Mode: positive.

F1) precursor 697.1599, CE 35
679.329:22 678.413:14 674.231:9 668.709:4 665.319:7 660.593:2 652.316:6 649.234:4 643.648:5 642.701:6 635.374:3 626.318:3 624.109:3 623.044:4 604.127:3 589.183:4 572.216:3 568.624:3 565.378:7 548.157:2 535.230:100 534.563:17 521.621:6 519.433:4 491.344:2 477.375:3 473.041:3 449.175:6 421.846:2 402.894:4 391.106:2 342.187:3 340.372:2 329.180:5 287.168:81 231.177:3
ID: Tentative composition C30H33O19+. This scan alone may not settle the call. Some main peaks are unassigned, so the spectrum may be mixed. RT 38.8 min.

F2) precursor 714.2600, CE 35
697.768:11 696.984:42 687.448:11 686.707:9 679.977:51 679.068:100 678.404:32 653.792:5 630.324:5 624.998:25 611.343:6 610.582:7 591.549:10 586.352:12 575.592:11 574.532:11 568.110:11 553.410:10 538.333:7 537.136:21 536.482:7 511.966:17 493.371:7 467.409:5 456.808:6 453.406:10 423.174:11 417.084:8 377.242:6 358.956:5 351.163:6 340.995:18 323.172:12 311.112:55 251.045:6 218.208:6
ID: Tentative composition C32H44NO17+. Some main peaks are unassigned, so the spectrum may be mixed. RT 39.1 min.

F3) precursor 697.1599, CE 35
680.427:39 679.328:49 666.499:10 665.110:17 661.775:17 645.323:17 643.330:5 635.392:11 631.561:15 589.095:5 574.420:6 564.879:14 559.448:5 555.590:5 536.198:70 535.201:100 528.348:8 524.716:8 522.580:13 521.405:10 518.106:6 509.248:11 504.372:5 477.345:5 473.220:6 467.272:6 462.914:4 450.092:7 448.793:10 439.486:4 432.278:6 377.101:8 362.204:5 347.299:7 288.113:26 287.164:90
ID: Tentative composition C30H33O19+. This scan alone may not settle the call. Some main peaks are unassigned, so the spectrum may be mixed. RT 38.8 min.

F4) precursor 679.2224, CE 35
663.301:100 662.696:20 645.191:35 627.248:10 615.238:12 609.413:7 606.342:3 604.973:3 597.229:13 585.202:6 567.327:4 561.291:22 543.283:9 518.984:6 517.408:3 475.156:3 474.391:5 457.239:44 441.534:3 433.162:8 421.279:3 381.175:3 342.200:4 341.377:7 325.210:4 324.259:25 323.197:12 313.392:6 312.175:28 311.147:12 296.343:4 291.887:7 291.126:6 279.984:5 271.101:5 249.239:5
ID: Tentative composition C30H40NaO16+. This scan alone may not settle the call. Some main peaks are unassigned, so the spectrum may be mixed. RT 39.1 min.

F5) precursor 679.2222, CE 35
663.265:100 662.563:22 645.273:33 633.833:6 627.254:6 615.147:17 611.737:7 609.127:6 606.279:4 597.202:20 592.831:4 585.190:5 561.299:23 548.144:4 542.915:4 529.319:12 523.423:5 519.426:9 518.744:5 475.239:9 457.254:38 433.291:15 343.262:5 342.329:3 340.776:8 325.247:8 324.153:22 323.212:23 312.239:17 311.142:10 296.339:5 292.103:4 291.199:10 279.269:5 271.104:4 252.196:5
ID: Tentative composition C30H40NaO16+. This scan alone may not settle the call. Some main peaks are unassigned, so the spectrum may be mixed. RT 39.1 min.

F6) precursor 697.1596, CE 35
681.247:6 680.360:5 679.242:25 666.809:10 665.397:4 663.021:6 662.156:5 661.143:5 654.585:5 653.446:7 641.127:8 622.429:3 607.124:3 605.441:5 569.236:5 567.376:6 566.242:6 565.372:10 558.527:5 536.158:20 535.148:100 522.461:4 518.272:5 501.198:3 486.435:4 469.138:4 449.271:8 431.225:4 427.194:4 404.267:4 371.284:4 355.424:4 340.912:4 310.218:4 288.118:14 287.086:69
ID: Tentative composition C30H33O19+. This scan alone may not settle the call. RT 38.8 min.

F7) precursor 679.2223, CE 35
662.589:16 661.620:20 656.418:3 655.630:4 644.220:5 643.441:5 635.847:8 615.811:8 614.663:6 600.532:4 584.228:3 575.483:6 548.313:10 533.414:4 532.339:5 518.258:3 503.264:6 497.916:4 458.868:4 431.430:6 420.294:5 342.147:9 340.988:25 324.117:11[C14H21NaO7+•] 323.198:82[C20H28NaO2+] 312.323:10 311.108:100[C22H15O2+] 309.311:4 292.212:5 291.142:14[C11H24NaO7+] 280.175:11 279.187:17 262.955:4 251.144:13[C18H19O+] 219.143:9 199.059:4
ID: Tentative composition C30H40NaO16+. This scan alone may not settle the call. Estimated probability 0.77. RT 39.1 min.

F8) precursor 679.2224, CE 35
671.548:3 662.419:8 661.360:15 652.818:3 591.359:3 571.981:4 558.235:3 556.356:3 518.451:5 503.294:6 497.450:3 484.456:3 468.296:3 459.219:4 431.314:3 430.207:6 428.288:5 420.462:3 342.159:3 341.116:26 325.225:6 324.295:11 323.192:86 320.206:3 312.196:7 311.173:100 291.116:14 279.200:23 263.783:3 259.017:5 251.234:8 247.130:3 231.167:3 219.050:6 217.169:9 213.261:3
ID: Tentative composition C30H40NaO16+. This scan alone may not settle the call. RT 39.1 min.

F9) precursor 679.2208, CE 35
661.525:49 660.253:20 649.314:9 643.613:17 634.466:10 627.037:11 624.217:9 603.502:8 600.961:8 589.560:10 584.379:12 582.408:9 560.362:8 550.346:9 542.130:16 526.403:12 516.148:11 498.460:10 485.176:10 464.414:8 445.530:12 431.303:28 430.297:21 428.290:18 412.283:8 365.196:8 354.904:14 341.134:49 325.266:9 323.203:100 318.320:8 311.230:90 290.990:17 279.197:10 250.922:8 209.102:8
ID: Tentative composition C30H40NaO16+. This scan alone may not settle the call. Some main peaks are unassigned, so the spectrum may be mixed. RT 39.0 min.

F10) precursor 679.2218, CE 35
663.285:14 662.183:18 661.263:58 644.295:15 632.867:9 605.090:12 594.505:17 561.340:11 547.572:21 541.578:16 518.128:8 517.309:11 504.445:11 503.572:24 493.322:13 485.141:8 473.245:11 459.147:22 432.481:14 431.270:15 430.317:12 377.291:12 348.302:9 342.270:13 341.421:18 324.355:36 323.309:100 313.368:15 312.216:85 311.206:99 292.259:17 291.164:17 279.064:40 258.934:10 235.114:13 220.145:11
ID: Tentative composition C30H40NaO16+. This scan alone may not settle the call. Some main peaks are unassigned, so the spectrum may be mixed. RT 39.0 min.

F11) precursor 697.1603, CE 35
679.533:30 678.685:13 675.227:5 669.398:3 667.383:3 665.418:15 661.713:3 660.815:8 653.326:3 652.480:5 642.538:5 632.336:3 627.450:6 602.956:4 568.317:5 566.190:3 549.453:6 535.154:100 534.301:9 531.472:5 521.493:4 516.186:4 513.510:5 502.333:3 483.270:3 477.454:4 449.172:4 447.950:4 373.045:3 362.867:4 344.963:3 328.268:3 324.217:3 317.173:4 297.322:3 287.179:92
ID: Tentative composition C30H33O19+. This scan alone may not settle the call. RT 38.7 min.

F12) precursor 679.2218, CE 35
667.604:17 662.022:14 661.330:49 660.179:34 651.473:7 647.287:5 646.304:9 642.696:12 636.548:6 633.493:12 632.784:8 619.577:8 603.175:9 550.377:14 549.461:5 548.605:7 546.697:8 529.162:6 486.101:4 444.910:8 431.377:9 430.266:43 424.981:4 406.728:6 356.354:6 355.240:21 341.020:38 323.110:99[C14H20NaO7+] 311.186:100[C17H27O5+] 305.038:4 296.370:7 282.340:4 279.220:9 263.150:7 251.214:12 229.060:7
ID: Tentative composition C30H40NaO16+. This scan alone may not settle the call. Estimated probability 0.77. RT 39.0 min.

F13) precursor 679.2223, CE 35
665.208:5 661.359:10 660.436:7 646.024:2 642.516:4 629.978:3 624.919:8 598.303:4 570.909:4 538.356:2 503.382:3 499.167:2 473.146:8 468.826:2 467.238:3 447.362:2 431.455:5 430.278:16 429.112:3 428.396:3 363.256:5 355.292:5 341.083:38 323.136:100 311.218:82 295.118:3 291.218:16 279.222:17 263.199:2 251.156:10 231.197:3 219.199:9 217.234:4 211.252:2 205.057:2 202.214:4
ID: Tentative composition C30H40NaO16+. This scan alone may not settle the call. RT 39.1 min.

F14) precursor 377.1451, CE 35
360.286:4 359.181:15 334.168:1 244.108:18[C13H14N3O2+ (loss of C4H7NO4)] 243.078:100[C16H9N3+•]
ID: Tentative composition C17H21N4O6+. This scan alone may not settle the call. Estimated probability 0.88. RT 38.2 min.
Possible structures for C17H20N4O6 [M+H]+ (probability): Riboflavin, Cc1cc2nc3c(=O)[nH]c(=O)nc-3n(CC(O)C(O)C(O)CO)c2cc1C: 21%; something else: 79%

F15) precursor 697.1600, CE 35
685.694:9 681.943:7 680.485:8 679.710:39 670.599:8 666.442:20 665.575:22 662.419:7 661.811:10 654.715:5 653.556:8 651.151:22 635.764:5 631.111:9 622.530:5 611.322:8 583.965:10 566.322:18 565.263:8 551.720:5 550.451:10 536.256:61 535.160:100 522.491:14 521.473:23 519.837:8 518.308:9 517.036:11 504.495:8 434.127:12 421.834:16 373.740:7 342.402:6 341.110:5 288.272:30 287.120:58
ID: Tentative composition C30H33O19+. This scan alone may not settle the call. Some main peaks are unassigned, so the spectrum may be mixed. RT 38.7 min.

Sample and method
Listed for the study as a whole: Petroselinum crispum, blank sample
MS platform: LTQ-FT (Thermo Fisher Scientific)
This injection: organism: Petroselinum crispum; treatment: cultivation shelf grown, 34S labeled; cultivar: Paramount; tissue: root
Project: LC-MS analysis of parsley
